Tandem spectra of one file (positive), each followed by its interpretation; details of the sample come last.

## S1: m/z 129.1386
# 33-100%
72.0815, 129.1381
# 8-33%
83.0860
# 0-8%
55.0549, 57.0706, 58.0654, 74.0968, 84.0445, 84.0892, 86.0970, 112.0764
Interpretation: Likely formula C7H16N2 ([M+H]+, ion C7H17N2+).
Peak assignments: 129.1381: precursor; 86.0970: C5H12N+ loss of C2H5N; 83.0860: C6H11+ loss of CH6N2; 74.0968: C4H12N+ loss of C3H5N; 72.0815: C4H10N+ loss of C3H7N; 58.0654: C3H8N+ loss of C4H9N; 57.0706: C4H9+ loss of C3H8N2; 55.0549: C4H7+ loss of C3H10N2

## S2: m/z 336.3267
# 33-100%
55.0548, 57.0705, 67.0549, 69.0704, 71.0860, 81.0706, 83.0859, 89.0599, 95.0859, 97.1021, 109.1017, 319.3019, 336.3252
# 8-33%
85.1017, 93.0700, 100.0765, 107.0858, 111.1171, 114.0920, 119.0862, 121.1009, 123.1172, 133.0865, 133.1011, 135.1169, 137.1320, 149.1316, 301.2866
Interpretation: Tentatively the lipid FA 22:2 amide (C22H41NO, [M+H]+).
Peak assignments: 336.3252: precursor; 137.1320: C10H17+ loss of C12H25NO; 135.1169: C10H15+; 133.1011: C10H13+; 123.1172: C9H15+; 121.1009: C9H13+; 119.0862: C9H11+; 114.0920: C6H12NO+; 111.1171: C8H15+; 109.1017: C8H13+; 107.0858: C8H11+; 100.0765: C5H10NO+; 97.1021: C7H13+; 95.0859: C7H11+; 93.0700: C7H9+; 85.1017: C6H13+; 83.0859: C6H11+; 81.0706: C6H9+; 71.0860: C5H11+; 69.0704: C5H9+; 67.0549: C5H7+; 57.0705: C4H9+; 55.0548: C4H7+

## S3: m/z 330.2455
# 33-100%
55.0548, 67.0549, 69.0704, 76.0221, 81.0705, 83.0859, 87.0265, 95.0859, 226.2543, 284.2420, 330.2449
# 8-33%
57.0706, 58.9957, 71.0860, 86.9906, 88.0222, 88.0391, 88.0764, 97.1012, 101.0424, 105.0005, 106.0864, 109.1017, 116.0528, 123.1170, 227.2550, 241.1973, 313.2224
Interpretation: Neutral losses: CH2O2 to 284.2420. Candidate ion formulas, none certain: C18H36NO2S+ (score 0.76, explains 94%). Top candidate: [M+H]+ of C18H35NO2S. If C18H36NO2S+: fragment formulas: 284.2420 C17H34NS+, 226.2543 C15H32N+, 123.1170 C9H15+, 116.0528 C5H10NS+, 109.1017 C8H13+, 106.0864 C4H12NO2+, 105.0005 C3H5O2S+, 101.0424 C5H9S+, 97.1012 C7H13+, 95.0859 C7H11+, 88.0764 C4H10NO+, 88.0391 C3H6NO2+, 88.0222 C3H6NS+, 87.0265 C4H7S+, 86.9906 C3H3OS+, 83.0859 C6H11+, 81.0705 C6H9+, 76.0221 C2H6NS+, 71.0860 C5H11+, 69.0704 C5H9+, 67.0549 C5H7+, 58.9957 C2H3S+, 57.0706 C4H9+, 55.0548 C4H7+.

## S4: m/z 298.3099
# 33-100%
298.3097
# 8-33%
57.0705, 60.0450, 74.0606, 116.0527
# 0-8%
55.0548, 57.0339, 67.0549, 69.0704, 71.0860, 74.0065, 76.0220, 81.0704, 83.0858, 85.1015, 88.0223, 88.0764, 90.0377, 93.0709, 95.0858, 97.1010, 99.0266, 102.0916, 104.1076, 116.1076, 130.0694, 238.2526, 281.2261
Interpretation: Ion formula probably C19H40NO+.
Peak assignments: 298.3097: precursor; 116.1076: C6H14NO+ loss of C13H26; 104.1076: C5H14NO+ loss of C14H26; 102.0916: C5H12NO+ loss of C14H28; 97.1010: C7H13+; 95.0858: C7H11+; 93.0709: C7H9+; 88.0764: C4H10NO+; 85.1015: C6H13+; 83.0858: C6H11+; 81.0704: C6H9+; 74.0606: C3H8NO+; 71.0860: C5H11+; 69.0704: C5H9+; 67.0549: C5H7+; 60.0450: C2H6NO+; 57.0705: C4H9+; 57.0339: C3H5O+; 55.0548: C4H7+

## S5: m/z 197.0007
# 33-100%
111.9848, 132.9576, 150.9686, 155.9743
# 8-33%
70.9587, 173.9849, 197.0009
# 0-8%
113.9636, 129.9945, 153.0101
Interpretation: Likely inorganic or metal-containing ion.

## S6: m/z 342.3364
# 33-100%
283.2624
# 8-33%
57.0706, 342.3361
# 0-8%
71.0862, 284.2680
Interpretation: Composition C21H44NO2+; not identified further.

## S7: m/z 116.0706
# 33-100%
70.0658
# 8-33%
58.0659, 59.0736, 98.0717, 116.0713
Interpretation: Likely formula C5H9NO2 ([M+H]+, ion C5H10NO2+).
Peak assignments: 116.0713: precursor; 70.0658: C4H8N+ loss of CH2O2; 58.0659: C3H8N+ loss of C2H2O2
Chance of each structure for C5H9NO2 [M+H]+: Proline, O=C(O)C1CCCN1 0.46; 4-iminopentanoic acid, CC(=N)CCC(=O)O 0.06; something else 0.48

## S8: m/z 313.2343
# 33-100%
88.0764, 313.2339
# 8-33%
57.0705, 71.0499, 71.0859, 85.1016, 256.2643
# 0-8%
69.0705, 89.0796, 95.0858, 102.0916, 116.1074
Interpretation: Composition C16H34NaO4+; not identified further. Another ion of the same compound would help confirm this.

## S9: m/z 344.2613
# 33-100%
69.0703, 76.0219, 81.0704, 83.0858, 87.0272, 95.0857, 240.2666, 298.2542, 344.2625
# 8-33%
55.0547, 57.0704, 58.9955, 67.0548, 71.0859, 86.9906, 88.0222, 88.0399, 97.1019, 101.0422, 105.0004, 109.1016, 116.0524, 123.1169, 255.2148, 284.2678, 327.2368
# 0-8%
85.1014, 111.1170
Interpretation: Likely formula C19H37NO2S ([M+H]+, ion C19H38NO2S+). Likely class: Carboxylic acids and derivatives.
Peak assignments: 344.2625: precursor; 327.2368: C19H35O2S+ loss of NH3; 255.2148: C16H31S+ loss of C3H7NO2; 123.1169: C9H15+; 116.0524: C5H10NS+; 111.1170: C8H15+; 109.1016: C8H13+; 105.0004: C3H5O2S+; 101.0422: C5H9S+; 97.1019: C7H13+; 95.0857: C7H11+; 88.0399: C3H6NO2+; 88.0222: C3H6NS+; 87.0272: C4H7S+; 86.9906: C3H3OS+; 85.1014: C6H13+; 83.0858: C6H11+; 81.0704: C6H9+; 76.0219: C2H6NS+; 71.0859: C5H11+; 69.0703: C5H9+; 67.0548: C5H7+; 58.9955: C2H3S+; 57.0704: C4H9+; 55.0547: C4H7+
Chance of each structure for C19H37NO2S [M+H]+: CCCCCCCCCCCCCCCC1NC(C(=O)O)CS1 (in silico) 0.21; something else 0.79

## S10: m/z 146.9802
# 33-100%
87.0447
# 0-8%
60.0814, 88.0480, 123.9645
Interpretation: Unassigned.

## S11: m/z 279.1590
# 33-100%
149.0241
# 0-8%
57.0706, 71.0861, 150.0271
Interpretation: [M+H]+ of C16H22O4; best candidate, uncertain: MEHP, CCCCC(CC)COC(=O)c1ccccc1C(=O)O. Likely class: Benzene and substituted derivatives.
Peak assignments: 149.0241: C8H5O3+ loss of C8H18O; 71.0861: C5H11+; 57.0706: C4H9+
Chance of each structure for C16H22O4 [M+H]+: MEHP, CCCCC(CC)COC(=O)c1ccccc1C(=O)O 0.66; Octyl hydrogen phthalate, CCCCCCCCOC(=O)c1ccccc1C(=O)O 0.04; something else 0.30

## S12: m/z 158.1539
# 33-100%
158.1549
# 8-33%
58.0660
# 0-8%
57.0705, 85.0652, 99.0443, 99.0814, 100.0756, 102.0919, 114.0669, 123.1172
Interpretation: Likely 2,2,6,6-Tetramethyl-4-piperidinol, CC1(C)CC(O)CC(C)(C)N1 (C9H19NO, [M+H]+).
Peak assignments: 158.1549: precursor; 123.1172: C9H15+ loss of H2O + NH3; 102.0919: C5H12NO+ loss of C4H8; 100.0756: C5H10NO+ loss of C4H10; 99.0814: C6H11O+ loss of C3H9N; 85.0652: C5H9O+ loss of C4H11N; 58.0660: C3H8N+ loss of C6H12O; 57.0705: C4H9+ loss of C5H11NO
Chance of each structure for C9H19NO [M+H]+: 2,2,6,6-Tetramethyl-4-piperidinol, CC1(C)CC(O)CC(C)(C)N1 0.75; something else 0.25

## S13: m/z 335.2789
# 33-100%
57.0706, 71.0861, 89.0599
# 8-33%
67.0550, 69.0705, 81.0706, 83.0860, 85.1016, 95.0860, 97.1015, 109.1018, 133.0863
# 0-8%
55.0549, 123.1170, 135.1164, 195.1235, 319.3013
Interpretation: Tentatively 2-[2-[2-(2-decoxyethoxy)ethoxy]ethoxy]ethanol, CCCCCCCCCCOCCOCCOCCOCCO or a related isomer (C18H38O5, [M+H]+). Likely class: Organooxygen compounds.
Peak assignments: 195.1235: C8H19O5+ loss of C10H20; 135.1164: C10H15+; 123.1170: C9H15+; 109.1018: C8H13+; 97.1015: C7H13+; 95.0860: C7H11+; 85.1016: C6H13+; 83.0860: C6H11+; 81.0706: C6H9+; 71.0861: C5H11+; 69.0705: C5H9+; 67.0550: C5H7+; 57.0706: C4H9+; 55.0549: C4H7+
Chance of each structure for C18H38O5 [M+H]+: 2-[2-[2-(2-decoxyethoxy)ethoxy]ethoxy]ethanol, CCCCCCCCCCOCCOCCOCCOCCO 0.65; something else 0.35

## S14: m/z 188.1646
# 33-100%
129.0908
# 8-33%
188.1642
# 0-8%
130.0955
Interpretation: Likely formula C10H22NO2 ([M]+, ion C10H22NO2+). Likely class: Organonitrogen compounds.
Peak assignments: 188.1642: precursor; 129.0908: C7H13O2+ loss of C3H9N
Chance of each structure for C10H22NO2 [M]+: trimethyl-[2-(3-methylbutanoyloxy)ethyl]azanium, CC(C)CC(=O)OCC[N+](C)(C)C 0.36; trimethyl(2-pentanoyloxyethyl)azanium, CCCCC(=O)OCC[N+](C)(C)C 0.05; something else 0.59

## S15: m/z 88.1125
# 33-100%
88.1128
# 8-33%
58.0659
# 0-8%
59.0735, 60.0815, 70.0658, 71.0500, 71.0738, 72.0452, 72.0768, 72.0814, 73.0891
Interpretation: Neutral losses: C2H4 to 60.0815. Small ions: 72.0814 C4H10N+.

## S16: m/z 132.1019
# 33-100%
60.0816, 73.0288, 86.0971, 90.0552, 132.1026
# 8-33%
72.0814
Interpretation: Likely formula C6H13NO2 ([M+H]+, ion C6H14NO2+). Likely class: Carboxylic acids and derivatives.
Peak assignments: 132.1026: precursor; 90.0552: C3H8NO2+ loss of C3H6; 86.0971: C5H12N+ loss of CH2O2; 73.0288: C3H5O2+ loss of C3H9N; 72.0814: C4H10N+ loss of C2H4O2; 60.0816: C3H10N+ loss of C3H4O2

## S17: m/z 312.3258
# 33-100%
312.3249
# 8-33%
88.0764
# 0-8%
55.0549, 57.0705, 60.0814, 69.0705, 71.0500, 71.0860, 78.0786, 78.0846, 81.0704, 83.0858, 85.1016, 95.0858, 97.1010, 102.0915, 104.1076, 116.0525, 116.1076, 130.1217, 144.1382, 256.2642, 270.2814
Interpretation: Neutral losses: C4H8 to 256.2642. Candidate ion formulas, none certain: C20H42NO+ (score 0.87, explains 81%). Top candidate: [M+H]+ of C20H41NO. If C20H42NO+: assigned ions: 256.2642 C16H34NO+, 144.1382 C8H18NO+, 116.1076 C6H14NO+, 104.1076 C5H14NO+, 102.0915 C5H12NO+, 97.1010 C7H13+, 95.0858 C7H11+, 88.0764 C4H10NO+, 85.1016 C6H13+, 83.0858 C6H11+, 81.0704 C6H9+, 71.0860 C5H11+, 71.0500 C4H7O+, 69.0705 C5H9+, 60.0814 C3H10N+, 57.0705 C4H9+, 55.0549 C4H7+.

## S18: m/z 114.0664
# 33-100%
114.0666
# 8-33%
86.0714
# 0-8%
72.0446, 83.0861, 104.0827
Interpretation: Likely Creatinine, CN1CC(=O)NC1=N (C4H7N3O, [M+H]+).
Peak assignments: 114.0666: precursor; 86.0714: C3H8N3+ loss of CO; 72.0446: C3H6NO+ loss of CH2N2
Chance of each structure: Creatinine, CN1CC(=O)NC1=N as [M+H]+ 0.71; Creatine, CN(CC(=O)O)C(=N)N as [M+H-H2O]+ 0.05; something else 0.24

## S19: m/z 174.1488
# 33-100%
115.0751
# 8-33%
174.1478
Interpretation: [M]+ of C9H20NO2; best candidate, uncertain: Butyrylcholine, CCCC(=O)OCC[N+](C)(C)C. Likely class: Organonitrogen compounds.
Peak assignments: 174.1478: precursor; 115.0751: C6H11O2+ loss of C3H9N
Chance of each structure for C9H20NO2 [M]+: Butyrylcholine, CCCC(=O)OCC[N+](C)(C)C 0.61; trimethyl-[2-(2-methylpropanoyloxy)ethyl]azanium, CC(C)C(=O)OCC[N+](C)(C)C 0.11; something else 0.28

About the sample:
Study organism: Rattus norvegicus
Instrument: Thermo Q Exactive HF-X Orbitrap
Sample: method: positive ion mode, reversed phase HSS T3; chromatography: Reversed phase; ACQUITY UPLC HSS T3 (100 x 2.1mm,1.8um); material: Rat H9C2 cell line
Dataset: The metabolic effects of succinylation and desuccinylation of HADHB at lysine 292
